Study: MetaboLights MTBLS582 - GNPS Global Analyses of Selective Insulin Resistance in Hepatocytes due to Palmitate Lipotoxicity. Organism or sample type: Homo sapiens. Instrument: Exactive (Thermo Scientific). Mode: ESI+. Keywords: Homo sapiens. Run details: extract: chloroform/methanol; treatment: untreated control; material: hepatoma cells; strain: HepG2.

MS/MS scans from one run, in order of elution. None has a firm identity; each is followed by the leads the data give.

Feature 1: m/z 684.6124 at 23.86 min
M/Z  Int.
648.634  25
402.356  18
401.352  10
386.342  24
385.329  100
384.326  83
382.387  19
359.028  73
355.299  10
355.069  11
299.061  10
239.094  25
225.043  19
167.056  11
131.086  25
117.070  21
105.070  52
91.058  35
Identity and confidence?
Fragments with one fitting formula: 131.086 C10H11+, 117.070 C9H9+, 105.070 C8H9+.

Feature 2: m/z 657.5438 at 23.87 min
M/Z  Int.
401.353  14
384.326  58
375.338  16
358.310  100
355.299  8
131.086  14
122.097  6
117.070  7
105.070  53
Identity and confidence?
Fragments with one fitting formula: 131.086 C10H11+, 122.097 C8H12N+, 117.070 C9H9+, 105.070 C8H9+.

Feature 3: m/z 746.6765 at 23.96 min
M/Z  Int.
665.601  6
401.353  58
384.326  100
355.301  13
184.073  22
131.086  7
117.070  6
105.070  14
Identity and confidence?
Fragments with one fitting formula: 131.086 C10H11+, 117.070 C9H9+, 105.070 C8H9+. Ranked ion formulas (unconfirmed): C46H88N3O4+ (92% of fragment height).

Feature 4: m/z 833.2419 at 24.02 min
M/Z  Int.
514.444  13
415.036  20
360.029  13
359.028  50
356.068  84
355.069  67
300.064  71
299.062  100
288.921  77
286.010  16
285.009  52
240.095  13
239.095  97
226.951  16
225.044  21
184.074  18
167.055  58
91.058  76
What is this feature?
Reads as siloxane background ion.

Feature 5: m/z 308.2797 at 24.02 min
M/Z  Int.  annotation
291.253  8  C16H35O4+ loss of NH3
151.096  85  C6H15O4+
133.086  27
107.071  4  C4H11O3+
89.060  100
85.102  63  C6H13+
83.086  4  C6H11+
Annotation?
Tentatively 2-[2-(2-decoxyethoxy)ethoxy]ethanol, CCCCCCCCCCOCCOCCOCCO or a related isomer (C16H34O4, [M+NH4]+).
Possible structures for C16H34O4 [M+NH4]+ (probability): 2-[2-(2-decoxyethoxy)ethoxy]ethanol, CCCCCCCCCCOCCOCCOCCO (34%); 2-[2-[2-(8-methylnonoxy)ethoxy]ethoxy]ethanol, CC(C)CCCCCCCOCCOCCOCCO (11%); something else (55%)

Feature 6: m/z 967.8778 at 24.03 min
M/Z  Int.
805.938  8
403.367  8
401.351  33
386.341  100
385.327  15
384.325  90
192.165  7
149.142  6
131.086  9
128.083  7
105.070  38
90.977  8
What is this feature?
Fragments with one fitting formula: 131.086 C10H11+, 105.070 C8H9+.

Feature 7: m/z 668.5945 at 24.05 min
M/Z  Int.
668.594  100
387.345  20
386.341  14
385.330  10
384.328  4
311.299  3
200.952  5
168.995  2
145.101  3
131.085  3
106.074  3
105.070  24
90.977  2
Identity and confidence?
Fragments with one fitting formula: 145.101 C11H13+, 131.085 C10H11+, 105.070 C8H9+.

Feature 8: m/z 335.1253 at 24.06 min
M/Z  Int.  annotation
335.125  25  precursor
195.123  18
177.112  6
151.096  7
149.023  10  C8H5O3+
133.086  42
107.071  8  C4H11O3+
89.060  100
85.102  47  C6H13+
83.086  7  C6H11+
Annotation?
C19H20NaO4+; most likely C19H20O4 as [M+Na]+. No structure assigned. This ion alone may not settle the call.
